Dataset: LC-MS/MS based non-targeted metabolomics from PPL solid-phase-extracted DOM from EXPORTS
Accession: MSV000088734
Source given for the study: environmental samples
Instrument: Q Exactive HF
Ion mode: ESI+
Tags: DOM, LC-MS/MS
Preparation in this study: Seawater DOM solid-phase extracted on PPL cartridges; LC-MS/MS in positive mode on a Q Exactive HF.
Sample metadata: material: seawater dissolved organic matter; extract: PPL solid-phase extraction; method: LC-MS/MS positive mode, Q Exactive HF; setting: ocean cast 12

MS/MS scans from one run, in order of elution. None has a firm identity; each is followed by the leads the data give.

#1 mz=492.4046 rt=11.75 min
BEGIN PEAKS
[57.0705,0.10] C4H9+
[74.0970,1.00]
[210.1852,0.05] C13H24NO+
[303.3294,0.08]
[357.1466,0.11]
END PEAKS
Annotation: Tentative composition C30H54NO4+. This scan alone may not settle the call.

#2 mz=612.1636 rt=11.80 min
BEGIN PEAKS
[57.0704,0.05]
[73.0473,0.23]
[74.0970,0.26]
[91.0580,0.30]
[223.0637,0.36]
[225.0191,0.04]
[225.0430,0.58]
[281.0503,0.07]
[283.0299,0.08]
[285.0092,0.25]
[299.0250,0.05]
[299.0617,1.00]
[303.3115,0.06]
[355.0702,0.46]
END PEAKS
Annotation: Likely siloxane background ion.

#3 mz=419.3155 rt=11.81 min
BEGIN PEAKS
[57.0705,0.20] C4H9+
[71.0861,0.43] C5H11+
[85.1017,0.20] C6H13+
[149.0234,1.00] C8H5O3+
[216.8039,0.04]
[216.8290,0.13]
[303.3221,0.05]
END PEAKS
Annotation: C26H43O4+; most likely C26H42O4 as [M+H]+. No structure assigned.
Chance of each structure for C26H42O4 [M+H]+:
  Diisononyl phthalate, CC(C)CCCCCCOC(=O)c1ccccc1C(=O)OCCCCCCC(C)C: 0.30
  Bis(3,5,5-trimethylhexyl) phthalate, CC(CCOC(=O)c1ccccc1C(=O)OCCC(C)CC(C)(C)C)CC(C)(C)C: 0.05
  bis(2,4-dimethylheptyl) benzene-1,2-dicarboxylate, CCCC(C)CC(C)COC(=O)c1ccccc1C(=O)OCC(C)CC(C)CCC: 0.03
  something else: 0.62

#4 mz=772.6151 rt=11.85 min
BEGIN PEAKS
[57.0706,0.26] C4H9+
[69.0704,0.05] C5H9+
[71.0863,0.24] C5H11+
[73.0654,0.09] C4H9O+
[74.0972,0.17]
[83.0860,0.07] C6H11+
[85.1016,0.22] C6H13+
[87.0447,0.11] C4H7O2+
[89.0602,1.00] C4H9O2+
[97.1017,0.08] C7H13+
[117.0914,0.07] C6H13O2+
[133.0863,0.39] C6H13O3+
[177.1127,0.13] C8H17O4+
[460.2910,0.06]
[612.0623,0.06]
END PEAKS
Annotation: [M+NH4]+ of C40H82O12; a weak lead is CCCCCCCCCCCCCCCCCCOCCOCCOCCOCCOCCOCCOCCOCCOCCOCCOCCO or something close to it.
Chance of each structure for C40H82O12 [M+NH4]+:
  CCCCCCCCCCCCCCCCCCOCCOCCOCCOCCOCCOCCOCCOCCOCCOCCOCCO: 0.59
  something else: 0.41

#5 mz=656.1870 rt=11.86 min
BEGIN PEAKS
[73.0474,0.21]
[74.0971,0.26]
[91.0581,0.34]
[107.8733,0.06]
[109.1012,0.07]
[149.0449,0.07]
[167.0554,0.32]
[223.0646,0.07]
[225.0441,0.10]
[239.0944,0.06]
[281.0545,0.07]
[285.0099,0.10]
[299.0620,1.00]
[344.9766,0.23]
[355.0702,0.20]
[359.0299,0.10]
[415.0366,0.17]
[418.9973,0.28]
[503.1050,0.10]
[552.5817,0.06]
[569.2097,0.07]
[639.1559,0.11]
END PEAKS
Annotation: Likely siloxane background ion.

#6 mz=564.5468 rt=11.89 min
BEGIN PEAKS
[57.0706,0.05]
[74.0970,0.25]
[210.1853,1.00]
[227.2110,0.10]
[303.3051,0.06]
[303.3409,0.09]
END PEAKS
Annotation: Formula candidates: C35H70N3O2+ (score 0.30, explains 59%). By mass alone: 74.0970 C4H12N+.

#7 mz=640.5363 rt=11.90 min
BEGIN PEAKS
[57.0706,0.29] C4H9+
[69.0707,0.05] C5H9+
[71.0862,0.30] C5H11+
[73.0654,0.09] C4H9O+
[74.0974,0.15]
[85.1018,0.17] C6H13+
[87.0446,0.05] C4H7O2+
[89.0602,1.00]
[97.1014,0.06] C7H13+
[133.0861,0.34]
[177.1129,0.05]
[283.2632,0.04] C18H35O2+
[303.3200,0.05]
[357.1454,0.04]
END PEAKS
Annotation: [M+NH4]+ of C34H70O9; a weak lead is CCCCCCCCCCCCCCCCCCOCCOCCOCCOCCOCCOCCOCCOCCO or something close to it.
Chance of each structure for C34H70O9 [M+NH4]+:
  CCCCCCCCCCCCCCCCCCOCCOCCOCCOCCOCCOCCOCCOCCO: 0.61
  something else: 0.39

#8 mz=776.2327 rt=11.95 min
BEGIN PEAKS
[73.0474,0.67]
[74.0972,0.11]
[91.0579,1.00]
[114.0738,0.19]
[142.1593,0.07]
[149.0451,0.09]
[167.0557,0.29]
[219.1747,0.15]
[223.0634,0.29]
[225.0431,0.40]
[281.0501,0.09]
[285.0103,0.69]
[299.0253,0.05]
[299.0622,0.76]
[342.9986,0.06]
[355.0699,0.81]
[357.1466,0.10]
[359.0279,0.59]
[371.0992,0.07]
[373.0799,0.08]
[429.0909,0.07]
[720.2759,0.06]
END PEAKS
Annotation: Likely siloxane background ion.

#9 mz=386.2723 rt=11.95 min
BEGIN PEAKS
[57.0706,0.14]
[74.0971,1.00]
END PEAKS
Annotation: Formula candidates: C21H40NO3S+ (score 0.59, explains 46%). The first would be C21H39NO3S as [M+H]+. Under C21H40NO3S+: assigned ions: 74.0971 C4H12N+, 57.0706 C4H9+.

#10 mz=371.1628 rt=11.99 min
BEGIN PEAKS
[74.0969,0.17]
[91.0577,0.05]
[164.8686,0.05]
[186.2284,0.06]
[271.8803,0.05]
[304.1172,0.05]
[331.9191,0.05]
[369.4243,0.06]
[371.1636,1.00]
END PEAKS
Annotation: Likely siloxane background ion. This scan alone may not settle the call.

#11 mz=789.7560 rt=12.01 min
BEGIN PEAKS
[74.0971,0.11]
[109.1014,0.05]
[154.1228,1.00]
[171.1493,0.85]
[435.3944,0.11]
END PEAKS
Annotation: By mass alone: 171.1493 C9H19N2O+, 154.1228 C9H16NO+, 74.0971 C4H12N+.

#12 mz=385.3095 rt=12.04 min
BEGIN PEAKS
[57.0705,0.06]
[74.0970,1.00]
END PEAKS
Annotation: By mass alone: 74.0970 C4H12N+, 57.0705 C4H9+.

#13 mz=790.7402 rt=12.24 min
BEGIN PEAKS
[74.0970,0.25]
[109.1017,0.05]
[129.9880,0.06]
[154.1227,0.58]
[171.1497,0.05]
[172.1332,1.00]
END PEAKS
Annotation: By mass alone: 171.1497 C9H19N2O+, 154.1227 C9H16NO+, 74.0970 C4H12N+.

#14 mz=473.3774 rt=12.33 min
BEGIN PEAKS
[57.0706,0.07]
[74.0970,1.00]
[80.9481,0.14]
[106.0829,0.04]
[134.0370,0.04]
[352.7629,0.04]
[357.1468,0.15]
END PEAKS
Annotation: Formula candidates: C26H53N2O3S+ (score 0.11, explains 43%). By mass alone: 74.0970 C4H12N+.

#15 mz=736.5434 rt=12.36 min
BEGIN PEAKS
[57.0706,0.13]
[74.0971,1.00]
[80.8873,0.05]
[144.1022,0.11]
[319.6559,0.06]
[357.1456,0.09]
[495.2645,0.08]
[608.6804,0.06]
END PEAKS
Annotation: By mass alone: 144.1022 C7H14NO2+, 74.0971 C4H12N+.

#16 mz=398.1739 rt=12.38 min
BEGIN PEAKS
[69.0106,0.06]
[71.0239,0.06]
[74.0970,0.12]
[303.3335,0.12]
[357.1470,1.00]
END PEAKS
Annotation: By mass alone: 74.0970 C4H12N+, 71.0239 C2H3N2O+.

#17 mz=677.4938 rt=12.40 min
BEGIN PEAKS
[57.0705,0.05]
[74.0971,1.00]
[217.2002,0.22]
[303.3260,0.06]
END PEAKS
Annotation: Formula candidates: C35H69N2O10+ (score 0.13, explains 43%). By mass alone: 74.0971 C4H12N+.

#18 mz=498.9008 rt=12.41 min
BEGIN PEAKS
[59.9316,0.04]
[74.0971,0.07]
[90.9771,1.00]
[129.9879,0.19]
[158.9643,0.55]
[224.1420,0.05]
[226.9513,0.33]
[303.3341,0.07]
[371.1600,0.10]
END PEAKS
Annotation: Reads as salt cluster ion (C7H3O10F6Na6+).

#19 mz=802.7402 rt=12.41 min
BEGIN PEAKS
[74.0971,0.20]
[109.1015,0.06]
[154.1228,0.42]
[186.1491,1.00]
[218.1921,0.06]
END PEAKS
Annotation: By mass alone: 154.1228 C9H16NO+, 109.1015 C8H13+, 74.0971 C4H12N+.

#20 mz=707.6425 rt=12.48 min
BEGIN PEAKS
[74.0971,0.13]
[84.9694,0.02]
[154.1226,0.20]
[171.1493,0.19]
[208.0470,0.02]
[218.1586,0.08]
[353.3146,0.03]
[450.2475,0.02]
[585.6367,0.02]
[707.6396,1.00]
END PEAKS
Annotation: By mass alone: 171.1493 C9H19N2O+, 74.0971 C4H12N+.

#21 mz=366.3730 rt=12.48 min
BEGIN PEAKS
[55.0550,0.33] C4H7+
[57.0706,0.74] C4H9+
[67.0549,0.20] C5H7+
[69.0705,0.95] C5H9+
[71.0862,0.54] C5H11+
[81.0704,0.45] C6H9+
[83.0861,1.00] C6H11+
[85.1017,0.31] C6H13+
[95.0860,0.46] C7H11+
[97.0653,0.20] C6H9O+
[97.1016,0.84] C7H13+
[100.0761,0.28] C5H10NO+
[107.0859,0.22] C8H11+
[109.1016,0.30] C8H13+
[111.1172,0.42] C8H15+
[114.0914,0.24] C6H12NO+
[121.1014,0.34] C9H13+
[135.1169,0.34] C10H15+
[149.1323,0.22] C11H17+
[331.3351,0.20]
[349.3465,0.20]
[366.3735,0.38] precursor
END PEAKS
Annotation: C24H48NO+; most likely C24H47NO as [M+H]+. No structure assigned. Class: Fatty Acyls.

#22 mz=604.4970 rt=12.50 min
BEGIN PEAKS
[57.0706,0.32] C4H9+
[69.0704,0.05] C5H9+
[71.0861,0.24] C5H11+
[73.0290,0.20] C3H5O2+
[74.0970,0.87]
[77.0061,0.05] C2H5OS+
[83.0859,0.04] C6H11+
[85.1018,0.16] C6H13+
[97.1018,0.08] C7H13+
[105.0008,1.00] C3H5O2S+
[111.1168,0.06] C8H15+
[123.0110,0.10] C3H7O3S+
[345.2087,0.07]
[371.1626,0.04]
END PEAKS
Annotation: Tentative composition C34H70NO5S+.
